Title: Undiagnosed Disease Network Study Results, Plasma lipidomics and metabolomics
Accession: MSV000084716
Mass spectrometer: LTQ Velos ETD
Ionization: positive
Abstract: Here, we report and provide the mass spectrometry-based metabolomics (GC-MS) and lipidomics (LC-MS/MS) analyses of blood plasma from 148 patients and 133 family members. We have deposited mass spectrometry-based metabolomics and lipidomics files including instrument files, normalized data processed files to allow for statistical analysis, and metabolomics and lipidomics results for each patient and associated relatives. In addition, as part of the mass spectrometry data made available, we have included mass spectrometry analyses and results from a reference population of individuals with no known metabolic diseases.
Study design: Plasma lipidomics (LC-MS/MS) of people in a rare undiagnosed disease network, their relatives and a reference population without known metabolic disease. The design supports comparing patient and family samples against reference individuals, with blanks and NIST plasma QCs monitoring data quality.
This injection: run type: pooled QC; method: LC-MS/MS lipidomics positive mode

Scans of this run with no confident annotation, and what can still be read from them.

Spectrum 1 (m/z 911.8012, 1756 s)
strong (>30%): 911.803 [C57H108NaO6+ (precursor)]
medium (5-30%): 605.550 [C39H73O4+] 606.554 607.566 [C39H75O4+] 627.532 [C39H72NaO4+] 628.536 629.548
weak (<5%): 95.085 [C7H11+] 577.520 [C37H69O4+] 599.502 [C37H68NaO4+] 608.570 630.552 633.581 655.563 [C41H76NaO4+]
What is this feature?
C57H108NaO6+; most likely C57H108O6 as [M+Na]+. No structure assigned. Likely class: Glycerolipids.

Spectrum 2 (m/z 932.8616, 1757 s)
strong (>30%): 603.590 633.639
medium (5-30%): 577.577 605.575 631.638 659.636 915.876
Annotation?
Tentative composition C59H114NO6+.

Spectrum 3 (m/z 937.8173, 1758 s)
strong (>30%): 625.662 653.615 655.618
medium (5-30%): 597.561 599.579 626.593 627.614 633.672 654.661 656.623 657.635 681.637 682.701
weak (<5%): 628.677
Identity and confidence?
Tentative composition C59H110NaO6+. This scan alone may not settle the call.

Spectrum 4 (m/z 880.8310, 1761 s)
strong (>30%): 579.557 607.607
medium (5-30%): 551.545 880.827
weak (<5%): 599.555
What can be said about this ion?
Tentative composition C55H110NO6+. This scan alone may not settle the call.

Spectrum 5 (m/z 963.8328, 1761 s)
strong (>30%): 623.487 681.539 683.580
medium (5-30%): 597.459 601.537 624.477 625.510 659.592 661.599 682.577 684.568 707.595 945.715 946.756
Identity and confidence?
The ion is C61H112NaO6+. This scan alone may not settle the call.

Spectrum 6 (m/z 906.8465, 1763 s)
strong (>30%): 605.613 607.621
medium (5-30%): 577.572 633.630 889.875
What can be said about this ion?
The ion is C57H112NO6+. This scan alone may not settle the call.

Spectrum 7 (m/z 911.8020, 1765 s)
strong (>30%): 911.803 [C57H108NaO6+ (precursor)]
medium (5-30%): 605.550 [C39H73O4+] 607.566 [C39H75O4+] 627.533 [C39H72NaO4+] 629.548 [C39H74NaO4+]
weak (<5%): 95.085 [C7H11+] 109.101 [C8H13+] 265.253 [C18H33O+] 267.269 [C18H35O+] 577.520 [C37H69O4+] 599.502 [C37H68NaO4+] 633.581 655.563 [C41H76NaO4+]
What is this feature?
C57H108NaO6+; most likely C57H108O6 as [M+Na]+. No structure assigned. Likely class: Glycerolipids.

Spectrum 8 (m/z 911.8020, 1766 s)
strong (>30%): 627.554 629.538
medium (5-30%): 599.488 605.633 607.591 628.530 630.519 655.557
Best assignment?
The ion is C57H108NaO6+. This scan alone may not settle the call.

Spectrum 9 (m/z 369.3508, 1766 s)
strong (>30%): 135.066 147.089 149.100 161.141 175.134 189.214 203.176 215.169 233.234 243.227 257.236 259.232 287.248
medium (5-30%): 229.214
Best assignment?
Tentative composition C27H45+. This scan alone may not settle the call. Much of the strong signal is not assigned to this ion.

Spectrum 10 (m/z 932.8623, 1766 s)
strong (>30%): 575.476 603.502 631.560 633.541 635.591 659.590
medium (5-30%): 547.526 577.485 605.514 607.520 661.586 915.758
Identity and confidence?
The ion is C59H114NO6+.

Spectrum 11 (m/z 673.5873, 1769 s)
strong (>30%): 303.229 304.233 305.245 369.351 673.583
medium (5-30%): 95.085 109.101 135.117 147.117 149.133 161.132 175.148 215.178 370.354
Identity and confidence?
Fragments with one fitting formula: 161.132 C12H17+, 149.133 C11H17+, 147.117 C11H15+, 135.117 C10H15+, 109.101 C8H13+, 95.085 C7H11+. Tentative formulas, best first: C45H78NaO2+, score 0.09. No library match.

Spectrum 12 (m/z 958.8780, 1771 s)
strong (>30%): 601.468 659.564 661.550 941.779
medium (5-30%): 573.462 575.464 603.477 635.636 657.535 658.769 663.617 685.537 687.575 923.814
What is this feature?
Tentative composition C61H116NO6+. Much of the strong signal is not assigned to this ion.

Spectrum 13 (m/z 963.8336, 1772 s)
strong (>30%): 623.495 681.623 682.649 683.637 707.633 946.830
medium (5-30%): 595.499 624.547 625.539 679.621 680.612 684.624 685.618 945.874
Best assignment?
The ion is C61H112NaO6+. This scan alone may not settle the call.

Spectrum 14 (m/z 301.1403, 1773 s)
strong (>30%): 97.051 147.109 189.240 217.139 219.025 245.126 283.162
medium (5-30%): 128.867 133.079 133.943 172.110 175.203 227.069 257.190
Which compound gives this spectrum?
Tentative composition C16H22NaO4+. This scan alone may not settle the call.

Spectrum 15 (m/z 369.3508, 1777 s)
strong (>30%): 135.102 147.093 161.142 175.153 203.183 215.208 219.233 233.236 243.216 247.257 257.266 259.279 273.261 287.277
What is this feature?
The ion is C27H45+. This scan alone may not settle the call. Much of the strong signal is not assigned to this ion.

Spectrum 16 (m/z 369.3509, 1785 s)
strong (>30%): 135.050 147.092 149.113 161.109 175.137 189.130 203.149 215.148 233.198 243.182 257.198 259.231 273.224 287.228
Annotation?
Tentative composition C27H45+. This scan alone may not settle the call. Much of the strong signal is not assigned to this ion.

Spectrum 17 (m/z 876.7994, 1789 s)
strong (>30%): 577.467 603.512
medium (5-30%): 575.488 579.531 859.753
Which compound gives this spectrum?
Tentative composition C55H106NO6+. This scan alone may not settle the call.

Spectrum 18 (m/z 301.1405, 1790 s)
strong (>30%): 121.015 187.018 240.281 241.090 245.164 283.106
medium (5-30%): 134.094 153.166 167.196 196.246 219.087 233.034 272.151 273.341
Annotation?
Tentative composition C16H22NaO4+. This scan alone may not settle the call. Much of the strong signal is not assigned to this ion.

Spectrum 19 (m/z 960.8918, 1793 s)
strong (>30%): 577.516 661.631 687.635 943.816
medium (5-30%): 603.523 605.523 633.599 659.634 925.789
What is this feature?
The ion is C61H118NO6+.

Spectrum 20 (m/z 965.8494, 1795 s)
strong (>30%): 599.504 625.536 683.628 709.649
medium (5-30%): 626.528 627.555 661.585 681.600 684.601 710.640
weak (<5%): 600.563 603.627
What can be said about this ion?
Tentative composition C63H113O6+. This scan alone may not settle the call.

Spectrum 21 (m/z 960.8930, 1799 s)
strong (>30%): 603.593 661.684 [C45H89O2+]
medium (5-30%): 577.573 687.689 943.893 [C61H117NO5+•]
weak (<5%): 659.725
Which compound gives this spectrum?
Tentative composition C61H118NO6+.

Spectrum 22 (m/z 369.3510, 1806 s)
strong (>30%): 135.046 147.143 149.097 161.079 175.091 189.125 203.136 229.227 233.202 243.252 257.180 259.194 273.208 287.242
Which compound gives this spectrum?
The ion is C27H45+. This scan alone may not settle the call. Much of the strong signal is not assigned to this ion.

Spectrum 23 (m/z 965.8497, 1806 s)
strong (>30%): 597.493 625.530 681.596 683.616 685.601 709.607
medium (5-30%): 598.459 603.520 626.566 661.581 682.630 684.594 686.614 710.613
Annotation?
Tentative composition C63H113O6+. This scan alone may not settle the call.

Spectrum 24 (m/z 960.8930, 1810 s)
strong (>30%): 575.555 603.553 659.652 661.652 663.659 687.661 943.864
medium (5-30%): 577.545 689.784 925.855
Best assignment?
Tentative composition C61H118NO6+.

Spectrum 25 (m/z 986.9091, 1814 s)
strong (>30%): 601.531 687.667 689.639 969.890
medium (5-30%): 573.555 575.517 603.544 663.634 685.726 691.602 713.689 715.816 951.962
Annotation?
The ion is C63H120NO6+.

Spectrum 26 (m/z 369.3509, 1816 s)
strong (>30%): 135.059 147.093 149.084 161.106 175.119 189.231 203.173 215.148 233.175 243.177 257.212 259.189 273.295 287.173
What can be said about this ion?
Tentative composition C27H45+. This scan alone may not settle the call. Much of the strong signal is not assigned to this ion.

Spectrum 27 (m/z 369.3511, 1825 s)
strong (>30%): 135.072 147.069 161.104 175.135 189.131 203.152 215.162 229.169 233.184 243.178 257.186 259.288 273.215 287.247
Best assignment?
Tentative composition C27H45+. This scan alone may not settle the call. Much of the strong signal is not assigned to this ion.

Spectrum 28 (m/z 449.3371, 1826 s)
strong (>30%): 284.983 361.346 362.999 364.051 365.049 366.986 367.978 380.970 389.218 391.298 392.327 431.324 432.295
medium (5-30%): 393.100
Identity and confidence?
Tentative composition C26H45N2O4+. This scan alone may not settle the call. Much of the strong signal is not assigned to this ion.

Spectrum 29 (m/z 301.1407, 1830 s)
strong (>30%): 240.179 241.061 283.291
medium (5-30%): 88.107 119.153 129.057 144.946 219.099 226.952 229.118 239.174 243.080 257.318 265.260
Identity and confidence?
Tentative composition C16H22NaO4+. This scan alone may not settle the call.
